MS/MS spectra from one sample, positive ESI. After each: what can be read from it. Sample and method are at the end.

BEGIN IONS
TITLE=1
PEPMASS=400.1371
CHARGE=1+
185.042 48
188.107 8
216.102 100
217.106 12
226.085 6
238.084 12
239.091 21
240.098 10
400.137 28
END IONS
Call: Neutral losses: C6H10O5 to 238.084. Assigned ions: 216.102 C13H14NO2+, 185.042 C6H10NaO5+. Ion C19H23NNaO7+, likely [M+Na]+ of C19H23NO7; structure open. Estimated probability 0.85. RT = 3.3 min

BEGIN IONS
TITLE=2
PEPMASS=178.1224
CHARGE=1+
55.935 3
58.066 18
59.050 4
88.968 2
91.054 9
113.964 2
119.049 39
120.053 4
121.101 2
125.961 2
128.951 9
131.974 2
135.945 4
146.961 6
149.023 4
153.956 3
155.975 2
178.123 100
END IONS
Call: Neutral losses: C3H9N to 119.049. [M]+ of C11H16NO; best candidate, uncertain: trimethyl(phenacyl)azanium, C[N+](C)(C)CC(=O)c1ccccc1. Estimated probability 0.62. RT = 3.2 min.
Structure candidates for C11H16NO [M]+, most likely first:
- trimethyl(phenacyl)azanium, C[N+](C)(C)CC(=O)c1ccccc1, p=0.62
- other, p=0.38

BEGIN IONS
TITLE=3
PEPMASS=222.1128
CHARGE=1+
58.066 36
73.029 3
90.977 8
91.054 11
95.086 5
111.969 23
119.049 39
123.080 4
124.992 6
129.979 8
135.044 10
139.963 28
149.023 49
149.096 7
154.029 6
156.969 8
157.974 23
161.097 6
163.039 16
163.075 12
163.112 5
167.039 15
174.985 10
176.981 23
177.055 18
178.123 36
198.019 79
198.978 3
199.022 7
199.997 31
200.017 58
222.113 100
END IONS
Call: Neutral losses: CO2 to 178.123, C2H7N to 177.055, C3H9N to 163.039. Fragments: 149.023 C8H5O3+, 119.049 C8H7O+. Tentative composition C12H16NO3+. RT = 3.2 min

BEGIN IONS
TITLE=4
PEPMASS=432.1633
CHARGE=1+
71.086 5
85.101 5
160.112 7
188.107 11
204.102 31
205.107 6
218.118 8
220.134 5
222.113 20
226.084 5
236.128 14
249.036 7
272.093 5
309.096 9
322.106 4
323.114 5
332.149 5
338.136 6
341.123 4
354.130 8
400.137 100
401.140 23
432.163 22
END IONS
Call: Neutral losses: CH4O to 400.137. Tentative composition C22H26NO8+. This scan alone may not settle the call. Estimated probability 0.75. RT = 3.3 min

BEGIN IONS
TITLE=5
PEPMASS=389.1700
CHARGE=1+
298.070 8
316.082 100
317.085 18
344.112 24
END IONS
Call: Neutral losses: C2H7N to 344.112. Tentative composition C20H25N2O6+. Estimated probability 0.55. RT = 3.3 min

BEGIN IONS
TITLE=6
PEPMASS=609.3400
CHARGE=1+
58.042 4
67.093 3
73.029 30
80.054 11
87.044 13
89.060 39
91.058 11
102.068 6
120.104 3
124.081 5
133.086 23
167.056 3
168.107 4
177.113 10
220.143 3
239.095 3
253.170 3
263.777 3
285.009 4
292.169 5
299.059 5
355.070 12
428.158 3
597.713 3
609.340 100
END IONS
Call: Likely siloxane background ion. This scan alone may not settle the call. Estimated probability 0.93. RT = 3.2 min

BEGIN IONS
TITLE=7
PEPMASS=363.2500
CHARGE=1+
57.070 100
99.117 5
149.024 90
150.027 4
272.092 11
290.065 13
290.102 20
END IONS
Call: Tentative composition C22H35O4+. This scan alone may not settle the call. Estimated probability 0.70. RT = 3.3 min.
Structure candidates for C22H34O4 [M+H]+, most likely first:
- Diisoheptyl phthalate, CC(C)CCCCOC(=O)c1ccccc1C(=O)OCCCCC(C)C, p=0.15
- Diheptyl phthalate, CCCCCCCOC(=O)c1ccccc1C(=O)OCCCCCCC, p=0.11
- other, p=0.74

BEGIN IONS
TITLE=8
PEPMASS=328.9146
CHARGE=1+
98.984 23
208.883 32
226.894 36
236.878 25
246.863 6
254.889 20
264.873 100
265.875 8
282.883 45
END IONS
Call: Likely inorganic or metal-containing ion. Estimated probability 0.80. RT = 3.2 min

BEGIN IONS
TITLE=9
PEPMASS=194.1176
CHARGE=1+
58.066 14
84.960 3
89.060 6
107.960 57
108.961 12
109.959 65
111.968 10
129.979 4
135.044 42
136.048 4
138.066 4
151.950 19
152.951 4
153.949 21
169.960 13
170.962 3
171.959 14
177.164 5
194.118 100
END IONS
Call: Neutral losses: C3H9N to 135.044. Ion C11H16NO2+, likely [M+H]+ of C11H15NO2; structure open. Much of the strong signal is not assigned to this ion. RT = 3.4 min

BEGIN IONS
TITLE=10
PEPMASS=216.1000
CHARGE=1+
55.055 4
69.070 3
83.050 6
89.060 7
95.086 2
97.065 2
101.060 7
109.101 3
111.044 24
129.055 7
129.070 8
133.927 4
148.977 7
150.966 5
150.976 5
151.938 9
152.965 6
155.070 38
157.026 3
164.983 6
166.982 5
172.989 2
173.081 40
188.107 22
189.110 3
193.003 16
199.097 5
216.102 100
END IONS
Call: Fragments with one fitting formula: 129.070 C10H9+, 89.060 C4H9O2+, 55.055 C4H7+. Commonly read as 89.060 (polyethylene glycol unit), though other structures fit. RT = 3.3 min

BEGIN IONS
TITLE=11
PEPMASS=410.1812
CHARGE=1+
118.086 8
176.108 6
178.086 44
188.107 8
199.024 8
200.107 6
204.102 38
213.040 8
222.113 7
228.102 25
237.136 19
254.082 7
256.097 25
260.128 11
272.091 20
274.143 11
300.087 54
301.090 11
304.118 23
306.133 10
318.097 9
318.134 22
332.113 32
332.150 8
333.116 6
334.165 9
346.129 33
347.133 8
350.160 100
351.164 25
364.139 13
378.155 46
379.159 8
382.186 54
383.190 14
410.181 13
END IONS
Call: Neutral losses: CO to 382.186, CH4O to 378.155, C2H6O to 364.139, C2H4O2 to 350.160. Fragments: 382.186 C19H28NO7+, 378.155 C19H24NO7+, 350.160 C18H24NO6+, 346.129 C18H20NO6+, 204.102 C12H14NO2+, 178.086 C10H12NO2+. Ion C20H28NO8+, likely [M+H]+ of C20H27NO8; structure open. Estimated probability 0.85. RT = 3.2 min

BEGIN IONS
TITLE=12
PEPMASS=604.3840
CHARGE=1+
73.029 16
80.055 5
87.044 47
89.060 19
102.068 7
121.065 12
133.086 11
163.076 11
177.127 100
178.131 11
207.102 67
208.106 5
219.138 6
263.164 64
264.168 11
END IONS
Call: Fragments: 263.164 C16H23O3+, 207.102 C12H15O3+, 177.127 C12H17O+, 121.065 C8H9O+, 87.044 C4H7O2+, 73.029 C3H5O2+. [M+NH4]+ of C34H50O8, probably Cc1cc(CCC(=O)OCCOCCOCCOC(=O)CCc2cc(C)c(O)c(C(C)(C)C)c2)cc(C(C)(C)C)c1O. Likely class: Benzene and substituted derivatives. Estimated probability 0.84. RT = 3.2 min.
Structure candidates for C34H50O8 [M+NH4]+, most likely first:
- Cc1cc(CCC(=O)OCCOCCOCCOC(=O)CCc2cc(C)c(O)c(C(C)(C)C)c2)cc(C(C)(C)C)c1O, p=0.84
- other, p=0.16

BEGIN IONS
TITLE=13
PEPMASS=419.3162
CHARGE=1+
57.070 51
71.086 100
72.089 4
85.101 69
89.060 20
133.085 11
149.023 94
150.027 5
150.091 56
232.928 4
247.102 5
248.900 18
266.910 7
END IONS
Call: Ion C26H43O4+, likely [M+H]+ of C26H42O4; structure open. Likely class: Benzene and substituted derivatives. Estimated probability 0.94. RT = 3.2 min.
Structure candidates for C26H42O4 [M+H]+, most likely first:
- Diisononyl phthalate, CC(C)CCCCCCOC(=O)c1ccccc1C(=O)OCCCCCCC(C)C, p=0.30
- Bis(3,5,5-trimethylhexyl) phthalate, CC(CCOC(=O)c1ccccc1C(=O)OCCC(C)CC(C)(C)C)CC(C)(C)C, p=0.05
- bis(2,4-dimethylheptyl) benzene-1,2-dicarboxylate, CCCC(C)CC(C)COC(=O)c1ccccc1C(=O)OCC(C)CC(C)CCC, p=0.03
- other, p=0.62

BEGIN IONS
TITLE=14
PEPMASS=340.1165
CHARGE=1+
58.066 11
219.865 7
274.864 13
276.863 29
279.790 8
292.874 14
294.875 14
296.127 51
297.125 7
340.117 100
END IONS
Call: Neutral losses: CO2 to 296.127. Tentative composition C17H19NNaO5+. Another ion of the same compound would help confirm this. RT = 3.3 min

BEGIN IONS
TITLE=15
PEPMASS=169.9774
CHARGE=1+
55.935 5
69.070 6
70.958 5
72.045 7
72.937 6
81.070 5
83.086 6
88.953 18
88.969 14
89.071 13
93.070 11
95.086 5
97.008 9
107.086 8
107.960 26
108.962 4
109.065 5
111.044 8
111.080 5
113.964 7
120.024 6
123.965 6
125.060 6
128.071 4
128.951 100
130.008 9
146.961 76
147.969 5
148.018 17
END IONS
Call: Likely metal adduct ion. Estimated probability 0.53. RT = 3.2 min

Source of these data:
Acquired on: Q Exactive
Preparation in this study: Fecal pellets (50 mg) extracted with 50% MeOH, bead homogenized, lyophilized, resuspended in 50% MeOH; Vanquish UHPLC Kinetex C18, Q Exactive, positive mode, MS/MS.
Sample: material: sulfa drug standard mix (sulfamethazine, sulfamethizole, sulfachloropyridazine, amitriptyline, coumarin 314); run type: standard
Dataset: ONR RatStudy
Tags: Sleep Deprivation
MassIVE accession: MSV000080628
